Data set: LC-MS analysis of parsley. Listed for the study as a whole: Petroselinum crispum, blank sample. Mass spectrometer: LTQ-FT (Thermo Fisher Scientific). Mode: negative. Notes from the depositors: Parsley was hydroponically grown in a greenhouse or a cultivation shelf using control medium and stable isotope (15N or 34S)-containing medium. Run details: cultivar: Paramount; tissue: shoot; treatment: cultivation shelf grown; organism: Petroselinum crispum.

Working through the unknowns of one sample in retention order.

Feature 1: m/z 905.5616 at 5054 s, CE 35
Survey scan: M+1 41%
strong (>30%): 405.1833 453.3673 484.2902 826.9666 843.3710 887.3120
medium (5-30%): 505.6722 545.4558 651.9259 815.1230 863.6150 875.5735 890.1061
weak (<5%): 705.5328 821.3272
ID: Best ion formula, uncertain: C42H87N2O14P2-. This ion alone may not settle the call. Much of the strong signal is not assigned to this ion.

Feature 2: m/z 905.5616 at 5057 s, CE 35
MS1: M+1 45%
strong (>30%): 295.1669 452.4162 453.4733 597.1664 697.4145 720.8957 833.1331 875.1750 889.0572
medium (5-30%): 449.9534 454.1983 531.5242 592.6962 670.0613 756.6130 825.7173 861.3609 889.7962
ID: Best ion formula, uncertain: C42H87N2O14P2-. This ion alone may not settle the call. Much of the strong signal is not assigned to this ion.

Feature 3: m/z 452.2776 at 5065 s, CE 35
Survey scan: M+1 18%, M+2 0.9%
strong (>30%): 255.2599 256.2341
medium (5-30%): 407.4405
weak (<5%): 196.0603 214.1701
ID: Best ion formula, uncertain: C21H43NO7P-. A better scan would help confirm this. Much of the strong signal is not assigned to this ion.

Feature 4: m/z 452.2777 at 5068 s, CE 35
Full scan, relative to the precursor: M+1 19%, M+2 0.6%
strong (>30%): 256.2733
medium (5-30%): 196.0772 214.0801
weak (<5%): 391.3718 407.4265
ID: Best ion formula, uncertain: C21H43NO7P-. A better scan would help confirm this.

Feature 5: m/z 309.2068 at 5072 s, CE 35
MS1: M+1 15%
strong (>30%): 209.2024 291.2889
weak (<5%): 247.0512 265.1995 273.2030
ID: Best ion formula, uncertain: C18H29O4-. Much of the strong signal is not assigned to this ion.

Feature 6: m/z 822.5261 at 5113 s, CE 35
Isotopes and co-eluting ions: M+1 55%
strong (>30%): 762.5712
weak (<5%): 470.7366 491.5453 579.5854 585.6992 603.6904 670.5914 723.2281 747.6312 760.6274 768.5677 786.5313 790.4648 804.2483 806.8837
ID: Best ion formula, uncertain: C45H77NO10P-. A better scan would help confirm this. Much of the strong signal is not assigned to this ion.

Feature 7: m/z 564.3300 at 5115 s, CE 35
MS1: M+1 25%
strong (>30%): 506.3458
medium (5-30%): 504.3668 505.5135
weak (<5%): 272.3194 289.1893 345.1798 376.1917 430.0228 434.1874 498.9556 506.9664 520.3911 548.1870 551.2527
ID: Best ion formula, uncertain: C27H51NO9P-. A better scan would help confirm this.

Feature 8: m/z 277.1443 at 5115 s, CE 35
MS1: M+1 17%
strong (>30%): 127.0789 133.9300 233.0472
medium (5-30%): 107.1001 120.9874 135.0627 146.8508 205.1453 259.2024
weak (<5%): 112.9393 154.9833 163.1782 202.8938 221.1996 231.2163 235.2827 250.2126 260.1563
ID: Best ion formula, uncertain: C16H21O4-. Much of the strong signal is not assigned to this ion.

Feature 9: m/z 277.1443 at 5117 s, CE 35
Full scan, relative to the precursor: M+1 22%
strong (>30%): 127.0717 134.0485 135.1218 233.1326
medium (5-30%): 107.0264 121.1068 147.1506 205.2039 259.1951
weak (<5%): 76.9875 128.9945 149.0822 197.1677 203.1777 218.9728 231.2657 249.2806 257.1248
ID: Best ion formula, uncertain: C16H21O4-. Much of the strong signal is not assigned to this ion.

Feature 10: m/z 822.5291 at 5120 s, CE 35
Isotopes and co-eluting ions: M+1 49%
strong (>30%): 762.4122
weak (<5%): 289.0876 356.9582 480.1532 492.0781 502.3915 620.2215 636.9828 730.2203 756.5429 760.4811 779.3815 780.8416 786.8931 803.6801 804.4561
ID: Best ion formula, uncertain: C45H77NO10P-. A better scan would help confirm this. Much of the strong signal is not assigned to this ion.

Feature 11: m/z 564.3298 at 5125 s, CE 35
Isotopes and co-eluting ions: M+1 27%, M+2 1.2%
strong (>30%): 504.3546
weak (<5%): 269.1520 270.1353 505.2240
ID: Best ion formula, uncertain: C27H51NO9P-.

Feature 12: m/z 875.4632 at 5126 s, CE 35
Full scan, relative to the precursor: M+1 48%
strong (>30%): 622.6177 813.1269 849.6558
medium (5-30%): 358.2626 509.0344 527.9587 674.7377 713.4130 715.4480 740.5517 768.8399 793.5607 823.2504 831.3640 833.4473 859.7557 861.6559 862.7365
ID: Best ion formula, uncertain: C43H71O18-. Much of the strong signal is not assigned to this ion.

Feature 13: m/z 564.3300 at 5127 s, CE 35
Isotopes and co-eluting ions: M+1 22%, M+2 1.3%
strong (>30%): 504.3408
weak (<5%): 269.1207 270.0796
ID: Best ion formula, uncertain: C27H51NO9P-. A better scan would help confirm this. Much of the strong signal is not assigned to this ion.

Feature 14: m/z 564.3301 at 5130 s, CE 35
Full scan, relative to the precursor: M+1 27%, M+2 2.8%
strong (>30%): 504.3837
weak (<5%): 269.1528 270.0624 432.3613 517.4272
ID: Best ion formula, uncertain: C27H51NO9P-. A better scan would help confirm this. Much of the strong signal is not assigned to this ion.

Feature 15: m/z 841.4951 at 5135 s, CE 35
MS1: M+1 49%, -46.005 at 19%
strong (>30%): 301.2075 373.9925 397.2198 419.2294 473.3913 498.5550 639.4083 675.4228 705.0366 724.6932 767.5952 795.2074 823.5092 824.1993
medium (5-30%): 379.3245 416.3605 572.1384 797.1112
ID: Best ion formula, uncertain: C44H73O15-. This ion alone may not settle the call. Much of the strong signal is not assigned to this ion.

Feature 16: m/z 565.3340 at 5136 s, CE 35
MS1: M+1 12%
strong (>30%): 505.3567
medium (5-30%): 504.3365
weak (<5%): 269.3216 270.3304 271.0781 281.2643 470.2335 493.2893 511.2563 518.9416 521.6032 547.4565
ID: Best ion formula, uncertain: C27H51NO9P-. What was isolated is the M+1 isotope of that ion.

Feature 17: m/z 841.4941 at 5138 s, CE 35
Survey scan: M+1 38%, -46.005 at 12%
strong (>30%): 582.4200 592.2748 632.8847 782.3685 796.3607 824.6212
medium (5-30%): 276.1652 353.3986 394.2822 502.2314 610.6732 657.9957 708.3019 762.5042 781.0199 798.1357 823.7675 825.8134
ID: Best ion formula, uncertain: C44H73O15-. This ion alone may not settle the call. Much of the strong signal is not assigned to this ion.

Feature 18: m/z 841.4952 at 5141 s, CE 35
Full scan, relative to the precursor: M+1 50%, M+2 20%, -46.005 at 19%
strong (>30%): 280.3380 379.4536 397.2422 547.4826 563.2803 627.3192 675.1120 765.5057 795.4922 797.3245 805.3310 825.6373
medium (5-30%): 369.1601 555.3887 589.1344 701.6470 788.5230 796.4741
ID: Best ion formula, uncertain: C44H73O15-. This ion alone may not settle the call. Much of the strong signal is not assigned to this ion.

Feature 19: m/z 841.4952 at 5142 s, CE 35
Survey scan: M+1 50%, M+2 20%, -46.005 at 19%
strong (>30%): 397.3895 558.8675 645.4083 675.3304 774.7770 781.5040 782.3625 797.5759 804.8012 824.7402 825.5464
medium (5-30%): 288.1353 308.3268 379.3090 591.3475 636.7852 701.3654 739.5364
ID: Best ion formula, uncertain: C44H73O15-. This ion alone may not settle the call. Much of the strong signal is not assigned to this ion.

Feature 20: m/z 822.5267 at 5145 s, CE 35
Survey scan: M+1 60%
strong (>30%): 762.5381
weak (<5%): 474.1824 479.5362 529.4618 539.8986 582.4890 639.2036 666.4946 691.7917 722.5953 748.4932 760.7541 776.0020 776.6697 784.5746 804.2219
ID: The ion is C43H78NNaO10P-. This ion alone may not settle the call.

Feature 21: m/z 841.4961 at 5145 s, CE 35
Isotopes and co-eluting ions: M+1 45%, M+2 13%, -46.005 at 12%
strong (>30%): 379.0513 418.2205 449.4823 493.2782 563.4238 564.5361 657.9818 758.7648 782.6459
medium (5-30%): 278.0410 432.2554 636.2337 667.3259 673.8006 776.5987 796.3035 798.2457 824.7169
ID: Best ion formula, uncertain: C44H73O15-. This ion alone may not settle the call.

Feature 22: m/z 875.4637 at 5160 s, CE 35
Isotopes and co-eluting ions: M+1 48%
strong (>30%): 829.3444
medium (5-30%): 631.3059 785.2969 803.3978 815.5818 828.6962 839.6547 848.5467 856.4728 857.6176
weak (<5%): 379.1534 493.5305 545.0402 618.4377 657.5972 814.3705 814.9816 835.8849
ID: Best ion formula, uncertain: C43H71O18-. Much of the strong signal is not assigned to this ion.

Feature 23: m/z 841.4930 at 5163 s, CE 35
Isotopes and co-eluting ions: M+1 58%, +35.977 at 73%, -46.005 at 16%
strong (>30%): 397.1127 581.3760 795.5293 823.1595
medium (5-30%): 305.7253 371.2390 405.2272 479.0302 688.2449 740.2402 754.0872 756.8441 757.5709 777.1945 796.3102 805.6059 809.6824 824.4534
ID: Best ion formula, uncertain: C44H73O15-. A better scan would help confirm this. Much of the strong signal is not assigned to this ion.

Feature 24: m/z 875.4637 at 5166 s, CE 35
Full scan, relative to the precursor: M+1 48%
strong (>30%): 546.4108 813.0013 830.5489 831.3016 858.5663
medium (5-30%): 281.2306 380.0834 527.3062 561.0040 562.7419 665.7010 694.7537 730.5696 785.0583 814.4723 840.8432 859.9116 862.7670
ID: Best ion formula, uncertain: C43H71O18-. Much of the strong signal is not assigned to this ion.

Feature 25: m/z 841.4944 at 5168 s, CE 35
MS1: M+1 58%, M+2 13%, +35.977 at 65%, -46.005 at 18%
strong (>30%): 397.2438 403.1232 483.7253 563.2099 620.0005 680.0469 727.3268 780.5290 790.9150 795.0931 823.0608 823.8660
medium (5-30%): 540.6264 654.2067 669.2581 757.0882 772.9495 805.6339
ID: Best ion formula, uncertain: C44H73O15-. A better scan would help confirm this. Much of the strong signal is not assigned to this ion.
